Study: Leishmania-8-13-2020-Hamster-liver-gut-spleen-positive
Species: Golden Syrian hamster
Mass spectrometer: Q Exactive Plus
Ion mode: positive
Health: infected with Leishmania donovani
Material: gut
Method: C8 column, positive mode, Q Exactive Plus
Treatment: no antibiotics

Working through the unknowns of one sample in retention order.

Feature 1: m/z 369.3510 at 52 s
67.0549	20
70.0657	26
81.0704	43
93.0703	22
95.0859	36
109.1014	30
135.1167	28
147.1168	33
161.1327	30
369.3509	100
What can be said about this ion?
By mass alone: 161.1327 C12H17+, 147.1168 C11H15+, 135.1167 C10H15+, 109.1014 C8H13+, 95.0859 C7H11+, 93.0703 C7H9+, 81.0704 C6H9+, 70.0657 C4H8N+, 67.0549 C5H7+.

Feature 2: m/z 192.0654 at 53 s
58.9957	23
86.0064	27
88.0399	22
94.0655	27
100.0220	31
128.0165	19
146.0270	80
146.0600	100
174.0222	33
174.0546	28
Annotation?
[M+H]+ of C10H9NO3; a weak lead is 5-hydroxyindole-3-acetic acid, O=C(O)Cc1c[nH]c2ccc(O)cc12 or something close to it.

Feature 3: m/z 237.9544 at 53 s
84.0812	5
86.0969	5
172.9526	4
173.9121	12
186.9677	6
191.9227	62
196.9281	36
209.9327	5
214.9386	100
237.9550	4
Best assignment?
Likely inorganic or metal-containing ion.

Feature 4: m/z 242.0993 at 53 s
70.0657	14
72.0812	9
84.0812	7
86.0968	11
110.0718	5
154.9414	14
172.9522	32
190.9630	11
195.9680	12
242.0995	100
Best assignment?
Composition C9H17NNaO5+; not identified further.

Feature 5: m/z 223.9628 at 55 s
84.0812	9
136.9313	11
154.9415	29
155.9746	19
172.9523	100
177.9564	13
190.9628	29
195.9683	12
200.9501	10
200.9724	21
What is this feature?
Likely inorganic or metal-containing ion.

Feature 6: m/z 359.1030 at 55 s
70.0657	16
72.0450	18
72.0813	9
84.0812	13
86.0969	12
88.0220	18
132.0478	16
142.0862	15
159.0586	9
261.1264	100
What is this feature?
Likely Phosphopantetheine, CC(C)(COP(=O)(O)O)C(O)C(=O)NCCC(=O)NCCS (C11H23N2O7PS, [M+H]+).
Peaks: m/z 70.0657 C4H8N+; m/z 72.0450 C3H6NO+; m/z 72.0813 C4H10N+; m/z 84.0812 C5H10N+; m/z 86.0969 C5H12N+; m/z 88.0220 C3H6NS+; m/z 132.0478 C5H10NOS+ (*CCC(=O)NCCS); m/z 142.0862 C7H12NO2+; m/z 159.0586 C6H11N2OS+; m/z 261.1264 C11H21N2O3S+ (*CC(C)(C)C(O)C(=O)NCCC(=O)NCCS)
Chance of each structure for C11H23N2O7PS [M+H]+: Phosphopantetheine, CC(C)(COP(=O)(O)O)C(O)C(=O)NCCC(=O)NCCS: 0.78; none of these: 0.22

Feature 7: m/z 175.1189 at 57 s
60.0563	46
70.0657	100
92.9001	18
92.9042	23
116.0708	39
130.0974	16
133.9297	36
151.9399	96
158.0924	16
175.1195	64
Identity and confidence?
Likely Arginine, NC(N)=NCCCC(N)C(=O)O (C6H14N4O2, [M+H]+). Class: Carboxylic acids and derivatives.
Peaks: m/z 70.0657 C4H8N+; m/z 116.0708 C5H10NO2+ (*CCCC(N)C(=O)O); m/z 130.0974 C5H12N3O+; m/z 158.0924 C6H12N3O2+; m/z 175.1195 precursor
Chance of each structure for C6H14N4O2 [M+H]+: Arginine, NC(N)=NCCCC(N)C(=O)O: 0.86; none of these: 0.14

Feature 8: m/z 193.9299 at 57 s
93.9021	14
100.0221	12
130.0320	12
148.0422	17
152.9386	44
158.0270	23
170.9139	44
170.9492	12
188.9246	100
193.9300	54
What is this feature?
Probably not a sample metabolite as such: iron adduct ion, FeC3H5NO3Cl+.

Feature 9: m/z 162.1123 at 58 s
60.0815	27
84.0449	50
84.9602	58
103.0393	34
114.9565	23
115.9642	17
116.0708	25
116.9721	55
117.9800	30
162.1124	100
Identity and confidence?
Composition C7H16NO3+; not identified further.

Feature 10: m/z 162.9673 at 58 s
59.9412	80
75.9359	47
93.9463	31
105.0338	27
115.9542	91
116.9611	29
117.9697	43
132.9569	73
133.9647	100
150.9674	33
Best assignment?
Likely inorganic or metal-containing ion.

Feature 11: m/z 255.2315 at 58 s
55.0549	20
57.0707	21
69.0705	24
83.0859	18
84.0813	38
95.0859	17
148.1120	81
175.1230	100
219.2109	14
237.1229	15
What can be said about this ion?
Neutral losses: 2 H2O to 219.2109. By mass alone: 95.0859 C7H11+, 83.0859 C6H11+, 69.0705 C5H9+, 57.0707 C4H9+, 55.0549 C4H7+.

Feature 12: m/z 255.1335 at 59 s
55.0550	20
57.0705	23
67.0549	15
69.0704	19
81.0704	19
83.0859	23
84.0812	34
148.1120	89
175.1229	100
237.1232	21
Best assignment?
[M+H]+ of C12H18N2O4; probably pyrraline, NC(CCCCn1c(C=O)ccc1CO)C(=O)O or a near isomer.
Peaks: m/z 55.0550 C4H7+; m/z 57.0705 C4H9+; m/z 67.0549 C5H7+; m/z 69.0704 C5H9+; m/z 81.0704 C6H9+; m/z 83.0859 C6H11+; m/z 84.0812 C5H10N+; m/z 148.1120 C10H14N+; m/z 175.1229 C11H15N2+; m/z 237.1232 C12H17N2O3+
Chance of each structure for C12H18N2O4 [M+H]+: pyrraline, NC(CCCCn1c(C=O)ccc1CO)C(=O)O: 0.47; none of these: 0.53

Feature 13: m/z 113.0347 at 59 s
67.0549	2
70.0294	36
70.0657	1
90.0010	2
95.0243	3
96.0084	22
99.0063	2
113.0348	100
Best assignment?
Tentatively Uracil, O=c1cc[nH]c(=O)[nH]1 (C4H4N2O2, [M+H]+). Class: Diazines.
Peaks: m/z 70.0294 C3H4NO+; m/z 95.0243 C4H3N2O+; m/z 96.0084 C4H2NO2+; m/z 113.0348 precursor
Chance of each structure for C4H4N2O2 [M+H]+: Uracil, O=c1cc[nH]c(=O)[nH]1: 0.66; none of these: 0.34

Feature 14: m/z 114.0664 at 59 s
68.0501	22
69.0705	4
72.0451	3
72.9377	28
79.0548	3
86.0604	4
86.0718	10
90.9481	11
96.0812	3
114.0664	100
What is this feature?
Best ion formula, uncertain: C4H8N3O+.

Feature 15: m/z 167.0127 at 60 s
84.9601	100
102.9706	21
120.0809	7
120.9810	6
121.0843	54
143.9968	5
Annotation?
Likely inorganic or metal-containing ion. A better scan would help confirm this.
